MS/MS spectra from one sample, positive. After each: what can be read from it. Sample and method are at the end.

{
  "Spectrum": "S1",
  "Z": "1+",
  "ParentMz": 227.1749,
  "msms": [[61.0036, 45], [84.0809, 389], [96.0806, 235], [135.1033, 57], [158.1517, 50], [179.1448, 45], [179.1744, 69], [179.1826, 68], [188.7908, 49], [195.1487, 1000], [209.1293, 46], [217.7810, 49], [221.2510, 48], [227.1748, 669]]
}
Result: Likely formula C12H22N2O2 ([M+H]+, ion C12H23N2O2+). Confidence 0.81. RT 2.9 min.
Candidates for C12H22N2O2 [M+H]+, with the chance of each: COC(C)(C)CN1CCC(NC2CC2)C1=O: 0.07 | 3-(2-methoxy-2-methylpropyl)-1,3-diazaspiro[4.4]nonan-4-one, COC(C)(C)CN1CNC2(CCCC2)C1=O: 0.03 | something else: 0.90
Annotated peaks: m/z 227.1748 C12H23N2O2+ precursor | m/z 195.1487 C11H19N2O+ loss of CH4O | m/z 96.0806 C6H10N+ | m/z 84.0809 C5H10N+

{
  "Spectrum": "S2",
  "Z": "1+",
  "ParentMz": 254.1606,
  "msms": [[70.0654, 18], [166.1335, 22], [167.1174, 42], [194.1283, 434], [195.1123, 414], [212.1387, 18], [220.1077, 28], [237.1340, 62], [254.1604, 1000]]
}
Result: [M+H]+ of C11H19N5O2; a weak lead is Verpacamide A, NC(N)=NCCCC1NC(=O)C2CCCN2C1=O or something close to it. Likely class: Carboxylic acids and derivatives. Confidence 0.60. RT 3.0 min.
Candidates for C11H19N5O2 [M+H]+, with the chance of each: Verpacamide A, NC(N)=NCCCC1NC(=O)C2CCCN2C1=O: 0.60 | something else: 0.40
Annotated peaks: m/z 254.1604 C11H20N5O2+ precursor | m/z 237.1340 C11H17N4O2+ loss of NH3 | m/z 212.1387 C10H18N3O2+ loss of CH2N2 | m/z 195.1123 C10H15N2O2+ loss of CH5N3 | m/z 194.1283 C10H16N3O+ loss of CH4N2O | m/z 167.1174 C9H15N2O+ loss of C2H5N3O | m/z 166.1335 C9H16N3+ loss of C2H4N2O2 | m/z 70.0654 C4H8N+

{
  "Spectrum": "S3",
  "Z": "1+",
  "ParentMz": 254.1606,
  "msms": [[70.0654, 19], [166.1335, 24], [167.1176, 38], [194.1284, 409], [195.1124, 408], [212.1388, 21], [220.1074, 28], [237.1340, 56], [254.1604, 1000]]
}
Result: [M+H]+ of C11H19N5O2; a weak lead is Verpacamide A, NC(N)=NCCCC1NC(=O)C2CCCN2C1=O or something close to it. Likely class: Carboxylic acids and derivatives. Confidence 0.60. RT 2.9 min.
Candidates for C11H19N5O2 [M+H]+, with the chance of each: Verpacamide A, NC(N)=NCCCC1NC(=O)C2CCCN2C1=O: 0.60 | something else: 0.40
Annotated peaks: m/z 254.1604 C11H20N5O2+ precursor | m/z 237.1340 C11H17N4O2+ loss of NH3 | m/z 212.1388 C10H18N3O2+ loss of CH2N2 | m/z 195.1124 C10H15N2O2+ loss of CH5N3 | m/z 194.1284 C10H16N3O+ loss of CH4N2O | m/z 167.1176 C9H15N2O+ loss of C2H5N3O | m/z 166.1335 C9H16N3+ loss of C2H4N2O2 | m/z 70.0654 C4H8N+

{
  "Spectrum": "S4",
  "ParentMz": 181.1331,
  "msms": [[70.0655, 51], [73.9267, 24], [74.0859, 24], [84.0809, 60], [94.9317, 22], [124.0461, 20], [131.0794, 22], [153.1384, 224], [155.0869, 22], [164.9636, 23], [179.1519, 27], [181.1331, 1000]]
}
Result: Best ion formula, uncertain: C10H17N2O+. This spectrum alone may not be enough to confirm it. Confidence 0.84. RT 2.9 min.
Annotated peaks: m/z 181.1331 C10H17N2O+ precursor | m/z 153.1384 C9H17N2+ loss of CO | m/z 84.0809 C5H10N+ loss of C5H7NO | m/z 70.0655 C4H8N+

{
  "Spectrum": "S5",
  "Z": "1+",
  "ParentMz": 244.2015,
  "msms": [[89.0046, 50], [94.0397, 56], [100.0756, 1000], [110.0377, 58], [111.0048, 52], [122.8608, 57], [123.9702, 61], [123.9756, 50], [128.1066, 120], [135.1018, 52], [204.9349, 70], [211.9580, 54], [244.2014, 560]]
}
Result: Likely formula C12H25N3O2 ([M+H]+, ion C12H26N3O2+). This scan alone may not settle the call. Confidence 0.89. RT 2.9 min.
Candidates for C12H25N3O2 [M+H]+, with the chance of each: CCC(=O)NCCCCNCCCNC(C)=O (in silico): 0.10 | CCC(=O)NCCCNCCCCNC(C)=O (in silico): 0.04 | something else: 0.86
Annotated peaks: m/z 244.2014 C12H26N3O2+ precursor | m/z 128.1066 C7H14NO+ | m/z 100.0756 C5H10NO+ | m/z 94.0397 C4H4N3+

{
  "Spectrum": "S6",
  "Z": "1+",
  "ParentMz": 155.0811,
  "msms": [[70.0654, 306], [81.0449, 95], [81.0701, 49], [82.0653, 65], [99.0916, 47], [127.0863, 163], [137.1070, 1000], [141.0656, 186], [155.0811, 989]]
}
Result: Ion formula C7H11N2O2+; adduct and structure open. RT 3.0 min.

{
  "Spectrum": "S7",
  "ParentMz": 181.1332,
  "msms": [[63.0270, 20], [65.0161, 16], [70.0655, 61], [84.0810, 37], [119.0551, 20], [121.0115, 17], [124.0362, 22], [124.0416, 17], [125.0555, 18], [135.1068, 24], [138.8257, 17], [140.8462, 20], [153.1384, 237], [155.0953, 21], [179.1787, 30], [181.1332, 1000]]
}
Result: Best ion formula, uncertain: C10H17N2O+. This spectrum alone may not be enough to confirm it. Confidence 0.84. RT 3.0 min.
Annotated peaks: m/z 181.1332 C10H17N2O+ precursor | m/z 153.1384 C9H17N2+ loss of CO | m/z 84.0810 C5H10N+ loss of C5H7NO | m/z 70.0655 C4H8N+

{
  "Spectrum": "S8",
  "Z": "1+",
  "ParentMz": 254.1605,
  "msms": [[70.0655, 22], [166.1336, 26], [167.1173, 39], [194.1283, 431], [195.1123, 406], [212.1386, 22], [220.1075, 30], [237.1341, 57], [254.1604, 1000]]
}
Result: [M+H]+ of C11H19N5O2; a weak lead is Verpacamide A, NC(N)=NCCCC1NC(=O)C2CCCN2C1=O or something close to it. Likely class: Carboxylic acids and derivatives. Confidence 0.60. RT 2.9 min.
Candidates for C11H19N5O2 [M+H]+, with the chance of each: Verpacamide A, NC(N)=NCCCC1NC(=O)C2CCCN2C1=O: 0.60 | something else: 0.40
Annotated peaks: m/z 254.1604 C11H20N5O2+ precursor | m/z 237.1341 C11H17N4O2+ loss of NH3 | m/z 212.1386 C10H18N3O2+ loss of CH2N2 | m/z 195.1123 C10H15N2O2+ loss of CH5N3 | m/z 194.1283 C10H16N3O+ loss of CH4N2O | m/z 167.1173 C9H15N2O+ loss of C2H5N3O | m/z 166.1336 C9H16N3+ loss of C2H4N2O2 | m/z 70.0655 C4H8N+

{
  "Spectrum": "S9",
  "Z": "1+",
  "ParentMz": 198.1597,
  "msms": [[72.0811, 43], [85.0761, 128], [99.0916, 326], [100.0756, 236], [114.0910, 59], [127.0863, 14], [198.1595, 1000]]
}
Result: Best ion formula, uncertain: C10H20N3O+. Confidence 0.70. RT 3.0 min.
Annotated peaks: m/z 198.1595 C10H20N3O+ precursor | m/z 127.0863 C6H11N2O+ loss of C4H9N | m/z 114.0910 C6H12NO+ loss of C4H8N2 | m/z 100.0756 C5H10NO+ loss of C5H10N2 | m/z 99.0916 C5H11N2+ loss of C5H9NO | m/z 85.0761 C4H9N2+ | m/z 72.0811 C4H10N+

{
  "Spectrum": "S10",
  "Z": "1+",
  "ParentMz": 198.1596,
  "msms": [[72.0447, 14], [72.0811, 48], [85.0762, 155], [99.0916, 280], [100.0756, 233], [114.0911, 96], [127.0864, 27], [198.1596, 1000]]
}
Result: Best ion formula, uncertain: C10H20N3O+. Confidence 0.70. RT 3.0 min.
Annotated peaks: m/z 198.1596 C10H20N3O+ precursor | m/z 127.0864 C6H11N2O+ loss of C4H9N | m/z 114.0911 C6H12NO+ loss of C4H8N2 | m/z 100.0756 C5H10NO+ loss of C5H10N2 | m/z 99.0916 C5H11N2+ loss of C5H9NO | m/z 85.0762 C4H9N2+ | m/z 72.0811 C4H10N+ | m/z 72.0447 C3H6NO+

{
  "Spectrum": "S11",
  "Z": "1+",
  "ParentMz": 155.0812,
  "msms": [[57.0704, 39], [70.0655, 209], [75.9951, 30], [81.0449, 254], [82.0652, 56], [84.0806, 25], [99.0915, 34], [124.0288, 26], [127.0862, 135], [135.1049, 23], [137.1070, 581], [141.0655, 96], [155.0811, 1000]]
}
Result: Ion formula C7H11N2O2+; adduct and structure open. Confidence 0.99. RT 2.9 min.
Annotated peaks: m/z 155.0811 C7H11N2O2+ precursor | m/z 141.0655 C6H9N2O2+ loss of CH2 | m/z 127.0862 C6H11N2O+ loss of CO | m/z 99.0915 C5H11N2+ loss of C2O2 | m/z 84.0806 C5H10N+ loss of C2HNO2 | m/z 82.0652 C5H8N+ loss of C2H3NO2 | m/z 81.0449 C4H5N2+ loss of C3H6O2 | m/z 70.0655 C4H8N+ loss of C3H3NO2 | m/z 57.0704 C4H9+ loss of C3H2N2O2

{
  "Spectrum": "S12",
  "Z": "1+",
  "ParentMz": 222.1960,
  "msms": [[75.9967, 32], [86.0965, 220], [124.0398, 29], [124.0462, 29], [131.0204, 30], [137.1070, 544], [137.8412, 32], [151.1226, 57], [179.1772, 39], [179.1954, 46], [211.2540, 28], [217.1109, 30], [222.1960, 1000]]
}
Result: Likely formula C13H23N3 ([M+H]+, ion C13H24N3+). This scan alone may not settle the call. Confidence 0.75. RT 3.0 min.
Annotated peaks: m/z 222.1960 C13H24N3+ precursor | m/z 151.1226 C9H15N2+ loss of C4H9N | m/z 137.1070 C8H13N2+ loss of C5H11N | m/z 86.0965 C5H12N+

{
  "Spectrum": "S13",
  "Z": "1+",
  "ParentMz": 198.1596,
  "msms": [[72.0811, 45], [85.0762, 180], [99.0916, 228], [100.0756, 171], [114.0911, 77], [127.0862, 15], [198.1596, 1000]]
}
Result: Best ion formula, uncertain: C10H20N3O+. Confidence 0.70. RT 2.9 min.
Annotated peaks: m/z 198.1596 C10H20N3O+ precursor | m/z 127.0862 C6H11N2O+ loss of C4H9N | m/z 114.0911 C6H12NO+ loss of C4H8N2 | m/z 100.0756 C5H10NO+ loss of C5H10N2 | m/z 99.0916 C5H11N2+ loss of C5H9NO | m/z 85.0762 C4H9N2+ | m/z 72.0811 C4H10N+

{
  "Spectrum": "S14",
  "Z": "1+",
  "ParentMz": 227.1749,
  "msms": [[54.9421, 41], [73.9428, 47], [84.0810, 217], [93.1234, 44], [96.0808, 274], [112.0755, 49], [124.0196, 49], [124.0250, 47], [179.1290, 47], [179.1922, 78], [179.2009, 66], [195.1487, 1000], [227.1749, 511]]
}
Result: Likely formula C12H22N2O2 ([M+H]+, ion C12H23N2O2+). Confidence 0.82. RT 2.9 min.
Candidates for C12H22N2O2 [M+H]+, with the chance of each: COC(C)(C)CN1CCC(NC2CC2)C1=O: 0.07 | 3-(2-methoxy-2-methylpropyl)-1,3-diazaspiro[4.4]nonan-4-one, COC(C)(C)CN1CNC2(CCCC2)C1=O: 0.03 | something else: 0.90
Annotated peaks: m/z 227.1749 C12H23N2O2+ precursor | m/z 195.1487 C11H19N2O+ loss of CH4O | m/z 112.0755 C6H10NO+ | m/z 96.0808 C6H10N+ | m/z 84.0810 C5H10N+

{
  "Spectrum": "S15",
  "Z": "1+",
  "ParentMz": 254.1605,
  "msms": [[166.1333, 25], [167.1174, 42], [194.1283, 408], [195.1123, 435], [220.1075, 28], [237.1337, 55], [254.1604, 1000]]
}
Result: [M+H]+ of C11H19N5O2; a weak lead is Verpacamide A, NC(N)=NCCCC1NC(=O)C2CCCN2C1=O or something close to it. Likely class: Carboxylic acids and derivatives. Confidence 0.60. RT 2.9 min.
Candidates for C11H19N5O2 [M+H]+, with the chance of each: Verpacamide A, NC(N)=NCCCC1NC(=O)C2CCCN2C1=O: 0.60 | something else: 0.40
Annotated peaks: m/z 254.1604 C11H20N5O2+ precursor | m/z 237.1337 C11H17N4O2+ loss of NH3 | m/z 195.1123 C10H15N2O2+ loss of CH5N3 | m/z 194.1283 C10H16N3O+ loss of CH4N2O | m/z 167.1174 C9H15N2O+ loss of C2H5N3O | m/z 166.1333 C9H16N3+ loss of C2H4N2O2

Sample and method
Run type: pooled QC
Method: positive ionization, MS/MS, C18 HPLC-HRMS
Title: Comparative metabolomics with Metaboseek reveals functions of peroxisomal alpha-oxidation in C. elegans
Tags: metabolomics, C. elegans, alpha-oxidation, beta-oxidation, peroxisome, comparative
Repository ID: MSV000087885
